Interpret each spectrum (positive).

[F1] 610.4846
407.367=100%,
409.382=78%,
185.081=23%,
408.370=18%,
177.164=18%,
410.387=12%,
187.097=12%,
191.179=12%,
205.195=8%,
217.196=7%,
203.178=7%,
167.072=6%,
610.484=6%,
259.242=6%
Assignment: C39H64NO4+; most likely C39H60O4 as [M+NH4]+. No structure assigned. Observed at 18.3 min.
Fragment ions: 177.164 = C13H21+ | 185.081 = C9H13O4+ | 187.097 = C9H15O4+ | 205.195 = C15H25+ | 217.196 = C16H25+ | 259.242 = C19H31+ | 407.367 = C30H47+ | 409.382 = C30H49+ | 610.484 = precursor

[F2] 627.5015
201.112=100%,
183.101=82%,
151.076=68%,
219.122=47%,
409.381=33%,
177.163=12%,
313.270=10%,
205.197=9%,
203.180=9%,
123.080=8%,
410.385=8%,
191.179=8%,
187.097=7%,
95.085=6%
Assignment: Tentative composition C40H67O5+. A better scan would help confirm this. Observed at 18.3 min.
Fragment ions: 95.085 = C7H11+ | 123.080 = C8H11O+ | 151.076 = C9H11O2+ | 177.163 = C13H21+ | 183.101 = C10H15O3+ | 187.097 = C9H15O4+ | 201.112 = C10H17O4+ | 219.122 = C10H19O5+ | 409.381 = C30H49+

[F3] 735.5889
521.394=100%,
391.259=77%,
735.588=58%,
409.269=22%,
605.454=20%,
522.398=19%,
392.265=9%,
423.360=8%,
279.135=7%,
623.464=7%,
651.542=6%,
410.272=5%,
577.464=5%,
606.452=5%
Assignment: Tentative composition C43H79N2O7+. Observed at 18.3 min.
Fragment ions: 279.135 = C14H19N2O4+ | 391.259 = C22H35N2O4+ | 409.269 = C22H37N2O5+ | 423.360 = C25H47N2O3+ | 521.394 = C30H53N2O5+ | 605.454 = C35H61N2O6+ | 623.464 = C35H63N2O7+ | 735.588 = precursor

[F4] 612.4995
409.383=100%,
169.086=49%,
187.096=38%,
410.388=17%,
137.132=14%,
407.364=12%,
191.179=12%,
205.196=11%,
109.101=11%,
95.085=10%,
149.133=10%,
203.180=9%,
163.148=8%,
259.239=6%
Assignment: C39H66NO4+; most likely C39H62O4 as [M+NH4]+. No structure assigned. Observed at 18.3 min.
Fragment ions: 95.085 = C7H11+ | 109.101 = C8H13+ | 137.132 = C10H17+ | 169.086 = C9H13O3+ | 187.096 = C9H15O4+ | 205.196 = C15H25+ | 409.383 = C30H49+

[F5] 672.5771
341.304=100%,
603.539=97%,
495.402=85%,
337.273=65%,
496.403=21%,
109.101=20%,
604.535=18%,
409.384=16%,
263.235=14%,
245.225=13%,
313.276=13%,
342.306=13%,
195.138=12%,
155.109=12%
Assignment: Low-mass fragments fit 109.101 C8H13+. Observed at 18.3 min.

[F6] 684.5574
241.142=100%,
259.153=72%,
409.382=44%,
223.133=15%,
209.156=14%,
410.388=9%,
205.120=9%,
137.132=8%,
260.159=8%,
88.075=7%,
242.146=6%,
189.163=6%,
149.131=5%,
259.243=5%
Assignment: Tentative composition C43H74NO5+. Observed at 18.3 min.
Fragment ions: 137.132 = C10H17+ | 223.133 = C13H19O3+ | 241.142 = C13H21O4+ | 259.153 = C13H23O5+ | 259.243 = C19H31+ | 409.382 = C30H49+

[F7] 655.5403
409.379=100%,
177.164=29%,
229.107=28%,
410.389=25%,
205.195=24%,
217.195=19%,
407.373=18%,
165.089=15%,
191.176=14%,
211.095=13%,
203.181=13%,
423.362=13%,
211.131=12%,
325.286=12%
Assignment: Tentative composition C41H71N2O4+. This ion alone may not settle the call. Observed at 18.4 min.
Fragment ions: 177.164 = C13H21+ | 205.195 = C15H25+ | 217.195 = C16H25+ | 325.286 = C19H37N2O2+ | 409.379 = C25H49N2O2+ | 423.362 = C30H47O+

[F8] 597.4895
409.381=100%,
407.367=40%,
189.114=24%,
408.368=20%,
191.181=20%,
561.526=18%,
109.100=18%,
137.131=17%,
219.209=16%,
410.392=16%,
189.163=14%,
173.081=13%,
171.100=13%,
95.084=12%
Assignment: The ion is C39H65O4+. Observed at 18.4 min.

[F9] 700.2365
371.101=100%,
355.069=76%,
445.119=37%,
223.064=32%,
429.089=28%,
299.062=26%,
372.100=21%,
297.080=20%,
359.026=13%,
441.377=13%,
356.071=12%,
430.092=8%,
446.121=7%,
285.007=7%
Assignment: Reads as siloxane background ion. Observed at 18.4 min.

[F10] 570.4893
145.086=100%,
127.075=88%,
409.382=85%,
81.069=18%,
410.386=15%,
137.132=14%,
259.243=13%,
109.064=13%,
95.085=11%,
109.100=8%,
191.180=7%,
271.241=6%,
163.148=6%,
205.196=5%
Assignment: Tentative composition C37H64NO3+. Observed at 18.4 min.
Fragment ions: 81.069 = C6H9+ | 95.085 = C7H11+ | 109.064 = C7H9O+ | 127.075 = C7H11O2+ | 137.132 = C10H17+ | 145.086 = C7H13O3+ | 205.196 = C15H25+ | 259.243 = C19H31+ | 271.241 = C20H31+ | 409.382 = C30H49+

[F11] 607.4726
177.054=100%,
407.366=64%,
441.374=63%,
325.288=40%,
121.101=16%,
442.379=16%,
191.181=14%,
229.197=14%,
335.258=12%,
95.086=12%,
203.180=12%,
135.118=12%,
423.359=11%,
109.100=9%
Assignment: Low-mass fragments fit 95.086 C7H11+. Observed at 18.4 min.

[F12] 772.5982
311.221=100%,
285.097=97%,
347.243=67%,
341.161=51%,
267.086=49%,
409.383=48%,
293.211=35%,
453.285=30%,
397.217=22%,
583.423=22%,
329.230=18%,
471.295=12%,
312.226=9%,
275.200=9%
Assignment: No annotation. Observed at 18.5 min.

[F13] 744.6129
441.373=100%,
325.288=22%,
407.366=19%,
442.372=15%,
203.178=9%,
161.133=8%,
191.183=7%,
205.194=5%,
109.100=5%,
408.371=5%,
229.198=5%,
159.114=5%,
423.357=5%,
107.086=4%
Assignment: C46H82NO6+; most likely C46H78O6 as [M+NH4]+. No structure assigned. Observed at 18.5 min.
Fragment ions: 107.086 = C8H11+ | 325.288 = C24H37+ | 407.366 = C30H47+ | 441.373 = C30H49O2+

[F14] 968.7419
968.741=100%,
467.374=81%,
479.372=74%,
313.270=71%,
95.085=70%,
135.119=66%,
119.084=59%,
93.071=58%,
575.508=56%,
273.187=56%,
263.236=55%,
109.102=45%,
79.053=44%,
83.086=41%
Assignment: Tentative composition C55H102NO12+. A better scan would help confirm this. Observed at 18.5 min.
Fragment ions: 83.086 = C6H11+ | 93.071 = C7H9+ | 95.085 = C7H11+ | 109.102 = C8H13+ | 263.236 = C18H31O+ | 273.187 = C18H25O2+ | 467.374 = C28H51O5+ | 479.372 = C29H51O5+ | 968.741 = precursor

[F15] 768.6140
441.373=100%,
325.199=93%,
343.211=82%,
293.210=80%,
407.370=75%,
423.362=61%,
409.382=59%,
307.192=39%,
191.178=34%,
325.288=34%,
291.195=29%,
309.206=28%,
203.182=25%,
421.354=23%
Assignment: C48H82NO6+; most likely C48H78O6 as [M+NH4]+. No structure assigned. A better scan would help confirm this. Observed at 18.5 min.
Fragment ions: 291.195 = C18H27O3+ | 293.210 = C18H29O3+ | 307.192 = C18H27O4+ | 309.206 = C18H29O4+ | 325.199 = C18H29O5+ | 325.288 = C24H37+ | 343.211 = C18H31O6+ | 407.370 = C30H47+ | 409.382 = C30H49+ | 421.354 = C23H49O6+ | 423.362 = C30H47O+ | 441.373 = C30H49O2+

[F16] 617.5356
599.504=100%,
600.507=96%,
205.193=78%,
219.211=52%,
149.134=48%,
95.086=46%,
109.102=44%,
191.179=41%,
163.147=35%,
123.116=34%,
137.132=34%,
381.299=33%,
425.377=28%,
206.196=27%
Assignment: Losses from the precursor: NH3 to 600.507. Low-mass fragments fit 137.132 C10H17+, 109.102 C8H13+, 95.086 C7H11+. Observed at 18.5 min.

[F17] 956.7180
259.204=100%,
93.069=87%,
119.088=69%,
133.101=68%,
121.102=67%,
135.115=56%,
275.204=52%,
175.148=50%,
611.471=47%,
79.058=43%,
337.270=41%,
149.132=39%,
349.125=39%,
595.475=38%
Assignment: Low-mass fragments fit 93.069 C7H9+. Observed at 18.5 min.

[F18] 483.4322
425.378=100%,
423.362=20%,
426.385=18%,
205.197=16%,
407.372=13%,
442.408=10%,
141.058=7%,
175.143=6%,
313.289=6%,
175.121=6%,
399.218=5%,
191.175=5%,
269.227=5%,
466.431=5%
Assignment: Candidate ion formulas, none certain: C32H55N2O+ (score 0.31, explains 43%). Observed at 18.5 min.

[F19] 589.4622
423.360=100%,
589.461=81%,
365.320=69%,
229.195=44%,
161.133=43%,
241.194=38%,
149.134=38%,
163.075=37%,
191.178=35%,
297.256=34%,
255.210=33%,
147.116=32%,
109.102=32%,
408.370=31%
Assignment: Low-mass fragments fit 147.116 C11H15+, 109.102 C8H13+. Observed at 18.6 min.

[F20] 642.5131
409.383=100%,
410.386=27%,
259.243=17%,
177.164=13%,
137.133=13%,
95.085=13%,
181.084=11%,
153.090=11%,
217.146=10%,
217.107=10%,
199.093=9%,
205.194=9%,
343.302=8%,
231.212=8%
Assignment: Tentative composition C40H68NO5+. Likely class: Prenol lipids. Observed at 18.6 min.
Fragment ions: 95.085 = C7H11+ | 137.133 = C10H17+ | 177.164 = C13H21+ | 205.194 = C15H25+ | 217.107 = C10H17O5+ | 217.146 = C14H19NO+• | 259.243 = C19H31+ | 409.383 = C30H49+

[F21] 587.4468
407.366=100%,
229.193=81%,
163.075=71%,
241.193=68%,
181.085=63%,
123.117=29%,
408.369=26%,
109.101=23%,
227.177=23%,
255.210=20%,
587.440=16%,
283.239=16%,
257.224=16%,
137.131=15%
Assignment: Low-mass fragments fit 109.101 C8H13+. Observed at 18.6 min.

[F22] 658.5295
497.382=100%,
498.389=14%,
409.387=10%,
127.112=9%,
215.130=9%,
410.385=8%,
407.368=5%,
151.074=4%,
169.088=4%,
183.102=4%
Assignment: Tentative composition C37H72NO8+. Observed at 18.6 min.
Fragment ions: 127.112 = C8H15O+ | 183.102 = C10H15O3+ | 497.382 = C29H53O6+
Candidates for C37H68O8 [M+NH4]+, with the chance of each: 0.30 CCCCC(CC)C(=O)OCC(COC(=O)C(CC)CCCC)(COC(=O)C(CC)CCCC)COC(=O)C(CC)CCCC | 0.06 [3-octanoyloxy-2,2-bis(octanoyloxymethyl)propyl] octanoate, CCCCCCCC(=O)OCC(COC(=O)CCCCCCC)(COC(=O)CCCCCCC)COC(=O)CCCCCCC | 0.03 CC(C)CCCCC(=O)OCC(COC(=O)CCCCC(C)C)(COC(=O)CCCCC(C)C)COC(=O)CCCCC(C)C | 0.61 not listed

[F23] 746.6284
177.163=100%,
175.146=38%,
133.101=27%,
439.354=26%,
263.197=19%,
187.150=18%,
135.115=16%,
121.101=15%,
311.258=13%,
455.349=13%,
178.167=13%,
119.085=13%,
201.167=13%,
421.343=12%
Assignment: Tentative composition C46H84NO6+. A better scan would help confirm this. Observed at 18.6 min.

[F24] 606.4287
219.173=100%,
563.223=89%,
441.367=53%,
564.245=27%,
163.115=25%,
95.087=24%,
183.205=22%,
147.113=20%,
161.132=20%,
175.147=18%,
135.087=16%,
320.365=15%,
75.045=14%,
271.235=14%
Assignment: Low-mass fragments fit 75.045 C3H7O2+. Observed at 18.6 min.

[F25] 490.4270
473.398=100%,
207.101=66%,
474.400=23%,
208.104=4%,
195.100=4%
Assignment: Likely alpha-TOCHOPHERYL ACETATE, CC(=O)Oc1c(C)c(C)c2c(c1C)CCC(C)(CCCC(C)CCCC(C)CCCC(C)C)O2 or a close isomer (C31H52O3, [M+NH4]+). Likely class: Prenol lipids. Observed at 18.7 min.
Fragment ions: 195.100 = C11H15O3+ | 207.101 = C12H15O3+ | 473.398 = C31H53O3+ loss of NH3
Candidates for C31H52O3 [M+NH4]+, with the chance of each: 0.77 alpha-TOCHOPHERYL ACETATE, CC(=O)Oc1c(C)c(C)c2c(c1C)CCC(C)(CCCC(C)CCCC(C)CCCC(C)C)O2 | 0.23 not listed

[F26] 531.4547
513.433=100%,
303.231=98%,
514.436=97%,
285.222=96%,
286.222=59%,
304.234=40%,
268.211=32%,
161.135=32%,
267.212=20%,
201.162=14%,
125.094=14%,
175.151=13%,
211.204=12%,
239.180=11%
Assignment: The ion is C33H59N2O3+. This ion alone may not settle the call. Observed at 18.7 min.

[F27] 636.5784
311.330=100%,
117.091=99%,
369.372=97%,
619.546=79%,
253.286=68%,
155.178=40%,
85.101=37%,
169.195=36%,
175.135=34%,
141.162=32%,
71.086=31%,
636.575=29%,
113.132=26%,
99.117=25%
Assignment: Tentative composition C43H74NO2+. A better scan would help confirm this. Observed at 18.7 min.
Fragment ions: 71.086 = C5H11+ | 85.101 = C6H13+ | 99.117 = C7H15+ | 113.132 = C8H17+ | 117.091 = C6H13O2+ | 169.195 = C12H25+ | 311.330 = C21H43O+ | 369.372 = C24H49O2+ | 619.546 = C43H71O2+ loss of NH3 | 636.575 = precursor

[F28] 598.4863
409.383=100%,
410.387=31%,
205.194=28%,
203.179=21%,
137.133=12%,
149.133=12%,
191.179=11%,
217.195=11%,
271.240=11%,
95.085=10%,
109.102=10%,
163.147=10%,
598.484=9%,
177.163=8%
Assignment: C38H64NO4+; most likely C38H60O4 as [M+NH4]+. No structure assigned. Likely class: Prenol lipids. Observed at 18.7 min.
Fragment ions: 95.085 = C7H11+ | 137.133 = C10H17+ | 177.163 = C13H21+ | 217.195 = C16H25+ | 409.383 = C30H49+ | 598.484 = precursor

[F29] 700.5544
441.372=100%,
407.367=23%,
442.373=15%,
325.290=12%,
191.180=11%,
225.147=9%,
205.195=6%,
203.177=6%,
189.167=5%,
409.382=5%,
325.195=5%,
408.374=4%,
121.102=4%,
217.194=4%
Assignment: C43H74NO6+; most likely C43H70O6 as [M+NH4]+. No structure assigned. Likely class: Prenol lipids. Observed at 18.7 min.
Fragment ions: 205.195 = C15H25+ | 217.194 = C16H25+ | 325.195 = C25H25+ | 325.290 = C24H37+ | 407.367 = C30H47+ | 409.382 = C30H49+ | 441.372 = C30H49O2+

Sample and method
Source given for the study: eudicotyledons
Mass spectrometer: Maxis II q-TOF
Study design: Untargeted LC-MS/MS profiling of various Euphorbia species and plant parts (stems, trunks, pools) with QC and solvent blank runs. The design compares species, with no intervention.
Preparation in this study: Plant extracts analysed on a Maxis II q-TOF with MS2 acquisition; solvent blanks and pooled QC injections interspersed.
Project: Various plant parts
